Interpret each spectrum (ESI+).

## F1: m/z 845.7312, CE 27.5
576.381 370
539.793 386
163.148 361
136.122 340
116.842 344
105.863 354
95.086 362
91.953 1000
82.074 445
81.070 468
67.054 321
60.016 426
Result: Tentative composition C52H97N2O6+. This ion alone may not settle the call. Much of the strong signal is not assigned to this ion. tR 19.3 min.

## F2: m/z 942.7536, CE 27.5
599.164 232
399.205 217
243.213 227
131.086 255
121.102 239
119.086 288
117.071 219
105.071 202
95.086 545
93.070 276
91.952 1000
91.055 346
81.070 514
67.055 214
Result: Tentative composition C61H100NO6+. (p = 0.71). tR 19.4 min.
Peak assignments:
- 243.213 C18H27+
- 131.086 C10H11+
- 121.102 C9H13+
- 119.086 C9H11+
- 117.071 C9H9+
- 105.071 C8H9+
- 95.086 C7H11+
- 93.070 C7H9+
- 91.055 C7H7+
- 81.070 C6H9+
- 67.055 C5H7+

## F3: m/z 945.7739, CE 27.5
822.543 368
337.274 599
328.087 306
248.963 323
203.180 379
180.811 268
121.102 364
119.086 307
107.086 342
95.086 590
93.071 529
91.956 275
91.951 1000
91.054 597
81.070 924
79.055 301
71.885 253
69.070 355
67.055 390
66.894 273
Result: Tentative composition C61H102NO6+. Class: Glycerolipids. The selected precursor is its M+1 isotope peak. (p = 0.87). tR 19.3 min.

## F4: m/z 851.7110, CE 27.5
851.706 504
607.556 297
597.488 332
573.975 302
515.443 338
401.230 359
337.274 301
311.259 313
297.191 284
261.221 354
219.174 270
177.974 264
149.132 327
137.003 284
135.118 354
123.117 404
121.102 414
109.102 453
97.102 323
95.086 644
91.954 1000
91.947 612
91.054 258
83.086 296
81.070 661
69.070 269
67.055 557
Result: Composition C53H96NaO6+; not identified further. Class: Glycerolipids. A better scan would help confirm this. (p = 0.95). tR 19.3 min.
Peak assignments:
- 851.706 C53H96NaO6+ (precursor)
- 515.443 C32H60NaO3+
- 311.259 C19H35O3+
- 135.118 C10H15+
- 123.117 C9H15+
- 121.102 C9H13+
- 109.102 C8H13+
- 97.102 C7H13+
- 95.086 C7H11+
- 91.054 C7H7+
- 83.086 C6H11+
- 81.070 C6H9+
- 69.070 C5H9+
- 67.055 C5H7+

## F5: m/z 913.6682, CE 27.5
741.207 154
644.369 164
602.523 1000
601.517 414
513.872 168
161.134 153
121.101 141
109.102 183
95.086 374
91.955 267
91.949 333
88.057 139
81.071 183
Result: Tentative composition C57H94KO6+. The spectrum may be mixed. tR 19.3 min.
Peak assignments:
- 161.134 C12H17+
- 121.101 C9H13+
- 109.102 C8H13+
- 95.086 C7H11+
- 81.071 C6H9+

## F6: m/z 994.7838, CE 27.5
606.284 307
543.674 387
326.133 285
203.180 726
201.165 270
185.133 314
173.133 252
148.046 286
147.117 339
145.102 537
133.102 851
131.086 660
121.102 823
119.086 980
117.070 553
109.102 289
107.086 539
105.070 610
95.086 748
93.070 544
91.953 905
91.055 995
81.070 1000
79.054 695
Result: Tentative composition C65H104NO6+. tR 19.3 min.
Peak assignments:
- 203.180 C15H23+
- 201.165 C15H21+
- 185.133 C14H17+
- 173.133 C13H17+
- 147.117 C11H15+
- 145.102 C11H13+
- 133.102 C10H13+
- 131.086 C10H11+
- 121.102 C9H13+
- 119.086 C9H11+
- 117.070 C9H9+
- 109.102 C8H13+
- 107.086 C8H11+
- 105.070 C8H9+
- 95.086 C7H11+
- 93.070 C7H9+
- 91.055 C7H7+
- 81.070 C6H9+
- 79.054 C6H7+

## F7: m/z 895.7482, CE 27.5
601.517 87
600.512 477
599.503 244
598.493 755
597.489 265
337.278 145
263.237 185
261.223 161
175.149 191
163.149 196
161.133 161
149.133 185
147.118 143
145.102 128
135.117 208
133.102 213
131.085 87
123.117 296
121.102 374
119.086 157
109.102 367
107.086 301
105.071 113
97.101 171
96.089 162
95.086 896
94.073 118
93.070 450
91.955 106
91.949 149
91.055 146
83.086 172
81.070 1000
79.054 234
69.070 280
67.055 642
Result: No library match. No formula scored well. Low-mass fragments fit 163.149 C12H19+, 161.133 C12H17+, 149.133 C11H17+, 147.118 C11H15+, 145.102 C11H13+, 135.117 C10H15+, 133.102 C10H13+, 123.117 C9H15+, 121.102 C9H13+, 119.086 C9H11+, 109.102 C8H13+, 107.086 C8H11+, 105.071 C8H9+, 97.101 C7H13+, 95.086 C7H11+, 93.070 C7H9+, 91.055 C7H7+, 83.086 C6H11+, 81.070 C6H9+, 79.054 C6H7+, 69.070 C5H9+, 67.055 C5H7+. tR 19.3 min.

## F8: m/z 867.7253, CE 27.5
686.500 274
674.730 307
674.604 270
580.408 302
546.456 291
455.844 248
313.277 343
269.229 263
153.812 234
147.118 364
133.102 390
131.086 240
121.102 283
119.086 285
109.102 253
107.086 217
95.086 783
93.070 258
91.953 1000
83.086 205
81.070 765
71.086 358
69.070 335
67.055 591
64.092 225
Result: Tentative composition C55H96NO6+. The selected precursor is its M+1 isotope peak. (p = 0.80). tR 19.3 min.

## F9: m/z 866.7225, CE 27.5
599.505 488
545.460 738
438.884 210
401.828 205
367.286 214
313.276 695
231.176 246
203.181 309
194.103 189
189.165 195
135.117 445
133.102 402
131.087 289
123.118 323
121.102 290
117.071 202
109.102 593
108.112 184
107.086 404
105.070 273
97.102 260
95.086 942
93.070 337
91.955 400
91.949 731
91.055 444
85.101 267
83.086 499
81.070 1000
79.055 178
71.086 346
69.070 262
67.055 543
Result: Tentative composition C55H96NO6+. tR 19.3 min.
Peak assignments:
- 599.505 C39H67O4+
- 545.460 C35H61O4+
- 367.286 C22H39O4+
- 313.276 C19H37O3+
- 231.176 C16H23O+
- 203.181 C15H23+
- 194.103 C7H16NO5+
- 189.165 C14H21+
- 135.117 C10H15+
- 133.102 C10H13+
- 131.087 C10H11+
- 123.118 C9H15+
- 121.102 C9H13+
- 117.071 C9H9+
- 109.102 C8H13+
- 107.086 C8H11+
- 105.070 C8H9+
- 97.102 C7H13+
- 95.086 C7H11+
- 93.070 C7H9+
- 91.055 C7H7+
- 85.101 C6H13+
- 83.086 C6H11+
- 81.070 C6H9+
- 79.055 C6H7+
- 71.086 C5H11+
- 69.070 C5H9+
- 67.055 C5H7+

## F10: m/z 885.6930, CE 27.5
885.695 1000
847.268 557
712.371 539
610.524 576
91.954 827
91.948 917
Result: Tentative composition C56H94NaO6+. This ion alone may not settle the call. Much of the strong signal is not assigned to this ion. tR 19.3 min.

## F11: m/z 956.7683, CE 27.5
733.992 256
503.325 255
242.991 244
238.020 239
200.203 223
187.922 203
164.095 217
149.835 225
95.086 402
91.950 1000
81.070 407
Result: Tentative composition C62H102NO6+. A better scan would help confirm this. Much of the strong signal is not assigned to this ion. tR 19.3 min.

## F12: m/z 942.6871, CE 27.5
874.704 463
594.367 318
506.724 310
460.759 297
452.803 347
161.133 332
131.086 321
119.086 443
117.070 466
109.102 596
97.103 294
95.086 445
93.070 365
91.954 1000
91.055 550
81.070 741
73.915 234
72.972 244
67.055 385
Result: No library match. No formula scored well. Low-mass fragments fit 161.133 C12H17+, 131.086 C10H11+, 119.086 C9H11+, 117.070 C9H9+, 109.102 C8H13+, 97.103 C7H13+, 95.086 C7H11+, 93.070 C7H9+, 91.055 C7H7+, 81.070 C6H9+, 67.055 C5H7+. Possible markers: 91.055 (benzyl or tropylium). The spectrum may be mixed. tR 19.3 min.

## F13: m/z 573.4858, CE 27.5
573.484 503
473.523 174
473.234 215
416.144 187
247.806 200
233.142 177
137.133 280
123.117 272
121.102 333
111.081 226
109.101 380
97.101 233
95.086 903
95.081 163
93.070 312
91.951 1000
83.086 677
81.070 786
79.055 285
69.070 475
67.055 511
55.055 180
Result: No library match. No formula scored well. Low-mass fragments fit 137.133 C10H17+, 123.117 C9H15+, 121.102 C9H13+, 109.101 C8H13+, 97.101 C7H13+, 95.086 C7H11+, 93.070 C7H9+, 83.086 C6H11+, 81.070 C6H9+, 79.055 C6H7+, 69.070 C5H9+, 67.055 C5H7+, 55.055 C4H7+. tR 19.4 min.

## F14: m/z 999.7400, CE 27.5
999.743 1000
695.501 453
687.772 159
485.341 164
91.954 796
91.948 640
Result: Composition C65H100NaO6+; not identified further. This ion alone may not settle the call. tR 19.3 min.

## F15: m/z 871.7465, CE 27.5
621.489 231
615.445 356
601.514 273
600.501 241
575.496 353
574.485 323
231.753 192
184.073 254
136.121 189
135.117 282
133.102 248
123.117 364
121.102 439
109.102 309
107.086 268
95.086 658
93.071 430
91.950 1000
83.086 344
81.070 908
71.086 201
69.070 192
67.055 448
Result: Tentative composition C54H99N2O6+. This ion alone may not settle the call. (p = 0.85). tR 19.3 min.
Peak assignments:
- 621.489 C36H65N2O6+
- 601.514 C34H69N2O6+
- 600.501 C38H66NO4+
- 574.485 C36H64NO4+
- 135.117 C10H15+
- 133.102 C10H13+
- 123.117 C9H15+
- 121.102 C9H13+
- 109.102 C8H13+
- 107.086 C8H11+
- 95.086 C7H11+
- 93.071 C7H9+
- 83.086 C6H11+
- 81.070 C6H9+
- 71.086 C5H11+
- 69.070 C5H9+
- 67.055 C5H7+

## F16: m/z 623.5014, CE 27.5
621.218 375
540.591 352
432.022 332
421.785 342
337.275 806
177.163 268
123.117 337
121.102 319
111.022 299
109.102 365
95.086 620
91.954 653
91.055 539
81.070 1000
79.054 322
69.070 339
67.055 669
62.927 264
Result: Tentative composition C41H67O4+. tR 19.3 min.
Peak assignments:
- 337.275 C21H37O3+
- 177.163 C13H21+
- 123.117 C9H15+
- 121.102 C9H13+
- 109.102 C8H13+
- 95.086 C7H11+
- 91.055 C7H7+
- 81.070 C6H9+
- 79.054 C6H7+
- 69.070 C5H9+
- 67.055 C5H7+

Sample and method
Species: Mus musculus
Acquired on: Thermo Q Exactive Orbitrap
Medium: high-fat diet
Material: blood plasma
Treatment: dimethyl fumarate
This injection: diet: HFD; sample source: Plasma; chromatography: Reversed phase; Thermo Acclaim C30 (150 x 2.1mm,3um)
Project: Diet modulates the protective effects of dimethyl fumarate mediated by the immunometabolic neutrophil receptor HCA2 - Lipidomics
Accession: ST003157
